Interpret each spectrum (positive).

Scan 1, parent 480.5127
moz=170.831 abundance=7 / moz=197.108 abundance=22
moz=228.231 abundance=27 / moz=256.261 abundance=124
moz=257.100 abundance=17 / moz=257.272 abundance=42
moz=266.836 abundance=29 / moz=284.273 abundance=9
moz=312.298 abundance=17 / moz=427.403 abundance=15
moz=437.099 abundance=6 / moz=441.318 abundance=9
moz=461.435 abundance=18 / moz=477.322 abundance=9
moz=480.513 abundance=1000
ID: Tentative composition C32H66NO+. Confidence 0.81. RT = 9.0 min.
Candidates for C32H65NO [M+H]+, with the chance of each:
35% N-hexadecylhexadecanamide, CCCCCCCCCCCCCCCCNC(=O)CCCCCCCCCCCCCCC
5% 2-hexyl-N-(2-hexyldecyl)decanamide, CCCCCCCCC(CCCCCC)CNC(=O)C(CCCCCC)CCCCCCCC
5% N-octadecyltetradecanamide, CCCCCCCCCCCCCCCCCCNC(=O)CCCCCCCCCCCCC
4% 2-ethyl-N-hexadecyltetradecanamide, CCCCCCCCCCCCCCCCNC(=O)C(CC)CCCCCCCCCCCC
51% none of these
Annotated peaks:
m/z 228.231 C14H30NO+
m/z 256.261 C16H34NO+
m/z 480.513 C32H66NO+ precursor

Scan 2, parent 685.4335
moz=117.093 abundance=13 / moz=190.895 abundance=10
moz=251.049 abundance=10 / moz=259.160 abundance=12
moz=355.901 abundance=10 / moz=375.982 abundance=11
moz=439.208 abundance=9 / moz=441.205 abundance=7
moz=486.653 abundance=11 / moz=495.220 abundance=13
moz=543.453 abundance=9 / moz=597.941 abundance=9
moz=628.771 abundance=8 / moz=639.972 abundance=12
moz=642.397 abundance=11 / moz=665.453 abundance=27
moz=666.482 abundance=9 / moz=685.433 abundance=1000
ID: Composition C42H63NaO4P+; not identified further. This ion alone may not settle the call. RT = 9.0 min

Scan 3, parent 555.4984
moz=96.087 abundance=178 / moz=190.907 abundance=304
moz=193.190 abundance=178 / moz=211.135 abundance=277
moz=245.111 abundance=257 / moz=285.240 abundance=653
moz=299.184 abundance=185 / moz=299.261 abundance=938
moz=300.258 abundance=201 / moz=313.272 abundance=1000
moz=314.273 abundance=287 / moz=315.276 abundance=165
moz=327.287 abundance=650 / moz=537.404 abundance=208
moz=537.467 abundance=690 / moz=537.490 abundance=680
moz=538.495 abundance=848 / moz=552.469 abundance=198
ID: Tentative composition C34H67O5+. RT = 9.1 min.
Annotated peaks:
m/z 211.135 C12H19O3+
m/z 285.240 C17H33O3+
m/z 299.261 C18H35O3+
m/z 313.272 C19H37O3+
m/z 327.287 C20H39O3+
m/z 537.490 C34H65O4+ (H2O lost)

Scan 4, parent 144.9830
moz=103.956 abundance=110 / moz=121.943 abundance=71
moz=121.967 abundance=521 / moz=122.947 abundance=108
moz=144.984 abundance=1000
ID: Tentative composition C5H2N2NaS+. A better scan would help confirm this. RT = 9.2 min

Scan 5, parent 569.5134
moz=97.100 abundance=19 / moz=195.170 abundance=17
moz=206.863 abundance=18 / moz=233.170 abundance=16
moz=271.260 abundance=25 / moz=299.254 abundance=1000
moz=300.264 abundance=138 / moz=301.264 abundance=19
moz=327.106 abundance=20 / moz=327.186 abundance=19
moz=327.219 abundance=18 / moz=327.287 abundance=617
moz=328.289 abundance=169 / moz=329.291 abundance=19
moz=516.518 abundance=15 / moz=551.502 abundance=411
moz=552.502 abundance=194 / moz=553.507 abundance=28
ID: Composition C35H69O5+; not identified further. A better scan would help confirm this. Much of the strong signal is not assigned to this ion. RT = 9.3 min

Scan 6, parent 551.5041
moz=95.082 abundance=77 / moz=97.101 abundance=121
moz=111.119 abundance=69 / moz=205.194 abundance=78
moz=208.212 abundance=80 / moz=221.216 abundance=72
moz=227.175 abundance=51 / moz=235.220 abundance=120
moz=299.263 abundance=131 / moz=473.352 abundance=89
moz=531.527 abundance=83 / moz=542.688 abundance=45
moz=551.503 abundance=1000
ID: Tentative composition C35H67O4+. This ion alone may not settle the call. RT = 9.3 min

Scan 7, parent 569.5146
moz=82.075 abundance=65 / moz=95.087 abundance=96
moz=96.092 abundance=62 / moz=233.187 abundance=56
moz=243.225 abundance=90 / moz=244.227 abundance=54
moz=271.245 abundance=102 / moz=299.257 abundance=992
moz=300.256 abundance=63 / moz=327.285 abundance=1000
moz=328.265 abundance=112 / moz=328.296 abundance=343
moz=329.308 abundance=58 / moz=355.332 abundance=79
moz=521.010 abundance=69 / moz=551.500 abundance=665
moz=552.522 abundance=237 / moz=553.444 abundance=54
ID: Tentative composition C35H69O5+. RT = 9.3 min.
Annotated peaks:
m/z 95.087 C7H11+
m/z 271.245 C20H31+
m/z 299.257 C18H35O3+
m/z 327.285 C20H39O3+
m/z 329.308 C20H41O3+
m/z 551.500 C35H67O4+ (H2O lost)

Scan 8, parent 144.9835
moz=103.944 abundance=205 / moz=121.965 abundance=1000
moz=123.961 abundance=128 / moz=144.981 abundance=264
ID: Tentative composition C5H2N2NaS+. A better scan would help confirm this. Much of the strong signal is not assigned to this ion. RT = 9.4 min

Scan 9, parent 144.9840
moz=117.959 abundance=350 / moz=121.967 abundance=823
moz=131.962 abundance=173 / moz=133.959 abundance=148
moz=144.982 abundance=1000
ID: Likely chromium adduct ion: CrC2H7NO3+. Confidence 0.86. RT = 9.7 min

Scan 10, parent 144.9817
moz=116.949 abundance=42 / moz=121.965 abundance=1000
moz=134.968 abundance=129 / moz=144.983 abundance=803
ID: Composition C5H2N2NaS+; not identified further. A better scan would help confirm this. Much of the strong signal is not assigned to this ion. RT = 9.8 min

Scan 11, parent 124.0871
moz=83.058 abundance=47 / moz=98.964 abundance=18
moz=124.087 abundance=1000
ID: Composition C6H10N3+; not identified further. A better scan would help confirm this. RT = 9.9 min

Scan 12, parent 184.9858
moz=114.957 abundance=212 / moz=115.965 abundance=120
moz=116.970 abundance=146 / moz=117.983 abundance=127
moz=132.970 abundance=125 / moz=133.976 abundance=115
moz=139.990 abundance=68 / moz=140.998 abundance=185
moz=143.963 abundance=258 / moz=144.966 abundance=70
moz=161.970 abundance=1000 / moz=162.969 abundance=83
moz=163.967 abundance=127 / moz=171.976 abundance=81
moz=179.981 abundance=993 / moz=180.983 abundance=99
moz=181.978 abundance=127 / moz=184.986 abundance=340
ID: Likely inorganic or metal-containing ion. Confidence 0.80. RT = 9.9 min

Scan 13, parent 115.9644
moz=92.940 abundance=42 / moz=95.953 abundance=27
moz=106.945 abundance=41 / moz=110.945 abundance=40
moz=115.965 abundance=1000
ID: Likely inorganic or metal-containing ion. A better scan would help confirm this. Confidence 0.77. RT = 9.9 min

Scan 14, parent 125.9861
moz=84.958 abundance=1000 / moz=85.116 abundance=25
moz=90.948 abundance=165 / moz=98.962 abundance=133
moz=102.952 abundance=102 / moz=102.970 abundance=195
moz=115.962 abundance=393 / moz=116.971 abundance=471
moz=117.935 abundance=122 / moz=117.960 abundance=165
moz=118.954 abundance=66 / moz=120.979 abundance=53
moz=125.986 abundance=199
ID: Likely inorganic or metal-containing ion. Confidence 0.80. RT = 10.0 min

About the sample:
Organism: Staphylococcus succinus
Acquired on: maXis
Medium: Tryptic Soy Broth
Setting: healthy human skin isolate
Material: bacterial culture supernatant extract
Extract: methanol
Title: Staphylococcus healthy skin isolates
Accession: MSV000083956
